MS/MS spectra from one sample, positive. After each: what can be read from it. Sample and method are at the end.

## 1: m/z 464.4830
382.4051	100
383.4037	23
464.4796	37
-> C31H62NO+; most likely C31H61NO as [M+H]+. No structure assigned. Retention 11.0 min.
Fragment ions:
m/z 382.4051 C25H52NO+ (loss of C6H10)
m/z 464.4796 precursor
Ranked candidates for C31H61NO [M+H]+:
CCCCCCCCCCCCCCCCCCCCCCCCC(=O)NC1CCCCC1 (in silico) (10%)
none of these (90%)

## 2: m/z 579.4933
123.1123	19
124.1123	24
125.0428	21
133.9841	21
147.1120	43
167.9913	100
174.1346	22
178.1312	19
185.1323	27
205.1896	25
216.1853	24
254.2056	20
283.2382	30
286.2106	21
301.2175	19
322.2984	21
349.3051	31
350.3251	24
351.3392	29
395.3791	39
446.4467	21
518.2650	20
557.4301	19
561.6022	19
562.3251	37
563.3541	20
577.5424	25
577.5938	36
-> Fragments with one fitting formula: 147.1120 C6H15N2O2+, 124.1123 C8H14N+. Formula: undetermined. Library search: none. Retention 11.1 min.

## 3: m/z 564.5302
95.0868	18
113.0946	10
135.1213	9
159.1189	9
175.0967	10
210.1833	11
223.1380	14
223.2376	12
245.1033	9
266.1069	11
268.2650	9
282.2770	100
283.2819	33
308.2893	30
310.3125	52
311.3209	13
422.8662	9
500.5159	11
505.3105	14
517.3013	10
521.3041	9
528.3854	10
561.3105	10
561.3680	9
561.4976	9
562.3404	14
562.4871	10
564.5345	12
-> Tentative composition C36H70NO3+. This scan alone may not settle the call. Retention 11.1 min.

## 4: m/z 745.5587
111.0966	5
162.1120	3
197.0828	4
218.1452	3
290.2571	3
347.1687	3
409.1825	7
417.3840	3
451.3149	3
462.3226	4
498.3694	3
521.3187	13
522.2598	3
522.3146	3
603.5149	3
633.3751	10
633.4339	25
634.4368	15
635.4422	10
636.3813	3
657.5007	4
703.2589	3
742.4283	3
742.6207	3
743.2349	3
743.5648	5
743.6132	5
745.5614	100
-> Tentative composition C45H77O8+. This scan alone may not settle the call. Retention 11.2 min.

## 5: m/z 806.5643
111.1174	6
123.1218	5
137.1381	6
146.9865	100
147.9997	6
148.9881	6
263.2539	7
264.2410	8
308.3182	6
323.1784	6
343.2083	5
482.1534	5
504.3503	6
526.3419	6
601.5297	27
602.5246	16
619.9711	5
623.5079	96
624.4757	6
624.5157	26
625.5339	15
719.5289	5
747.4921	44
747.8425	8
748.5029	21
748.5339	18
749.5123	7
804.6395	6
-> A weak lead: PC 38:6, C46H80NO8P, [M+H]+. Retention 11.3 min.
Fragment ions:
m/z 111.1174 C8H15+
m/z 747.4921 C43H72O8P+ (loss of C3H9N)
m/z 749.5123 C43H74O8P+ (loss of C3H7N)

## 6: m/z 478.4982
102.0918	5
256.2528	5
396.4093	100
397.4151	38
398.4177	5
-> Tentative composition C32H64NO+. This scan alone may not settle the call. Much of the strong signal is not assigned to this ion. Retention 11.5 min.

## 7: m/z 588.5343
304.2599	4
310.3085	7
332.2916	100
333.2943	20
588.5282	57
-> Tentative composition C36H71NNaO3+. Retention 11.8 min.
Fragment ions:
m/z 304.2599 C18H35NNaO+
m/z 310.3085 C20H40NO+
m/z 332.2916 C20H39NNaO+
m/z 588.5282 precursor

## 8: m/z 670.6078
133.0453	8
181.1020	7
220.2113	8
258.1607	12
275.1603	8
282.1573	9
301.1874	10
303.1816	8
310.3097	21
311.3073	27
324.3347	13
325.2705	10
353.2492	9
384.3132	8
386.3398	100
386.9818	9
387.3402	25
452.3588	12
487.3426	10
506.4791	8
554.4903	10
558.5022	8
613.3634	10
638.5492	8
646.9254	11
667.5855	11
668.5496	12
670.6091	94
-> Tentative composition C42H81NNaO3+. This ion alone may not settle the call. Retention 11.9 min.
Fragment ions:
m/z 275.1603 C15H24NaO3+
m/z 310.3097 C20H40NO+
m/z 386.3398 C24H45NNaO+
m/z 554.4903 C35H65NNaO2+
m/z 670.6091 precursor

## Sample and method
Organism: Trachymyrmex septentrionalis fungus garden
Instrument: maXis
Study design: Fungus gardens of the ant Trachymyrmex septentrionalis were extracted and profiled by LC-MS/MS for metabolomics. Samples are numbered fungus garden extracts with no explicit treatment groups, alongside methanol blanks and standard mixes.
Run details: extract: DCM:MeOH 2:1; material: fungus garden; method: C18 UHPLC, maXis Q-TOF ESI
Data set: 20180213 NSF FGA metadata MassIVE
Tags: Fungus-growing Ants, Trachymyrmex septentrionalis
